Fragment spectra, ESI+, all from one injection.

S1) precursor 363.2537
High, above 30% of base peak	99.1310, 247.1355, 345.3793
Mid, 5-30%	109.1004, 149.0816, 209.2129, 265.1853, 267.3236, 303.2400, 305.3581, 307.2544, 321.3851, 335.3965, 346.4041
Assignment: Best ion formula, uncertain: C22H35O4+. Much of the strong signal is not assigned to this ion. Elutes at 38.3 min.

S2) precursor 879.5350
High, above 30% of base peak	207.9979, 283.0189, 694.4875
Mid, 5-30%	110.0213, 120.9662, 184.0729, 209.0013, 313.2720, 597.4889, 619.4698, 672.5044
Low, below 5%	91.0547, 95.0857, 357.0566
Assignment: Best ion formula, uncertain: C46H81NaO12P+. Elutes at 38.4 min.
Peak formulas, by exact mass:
  91.0547 C7H7+
  95.0857 C7H11+
  283.0189 C6H13NaO9P+
  313.2720 C19H37O3+

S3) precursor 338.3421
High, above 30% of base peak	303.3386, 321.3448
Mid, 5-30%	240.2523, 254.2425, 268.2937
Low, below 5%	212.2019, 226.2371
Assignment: Ion formula C22H44NO+; adduct and structure open. This scan alone may not settle the call. Much of the strong signal is not assigned to this ion. Elutes at 38.6 min.

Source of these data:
Source: Mus musculus; MERS coronavirus
MS platform: LTQ Orbitrap Velos
Study design: Lipidomics of lungs from hDPP4 transgenic mice infected with mouse-adapted icMERS-CoV at two doses, compared with mock-infected controls, sampled on days 2, 4 and 7. The study is part of a multi-omics compendium of host responses to viral infection.
Time: day 2
Treatment: icMERS-CoV MA1 infection, 5x10^4 pfu
Material: lung
Method: lipidomics LC-MS/MS positive mode, LTQ Orbitrap Velos, HSS T3
Dose: 5x10^4 pfu
Strain: C57BL/6J-hDPP4
Project: Mouse lung lipidome response to an icMERS coronavirus MM001
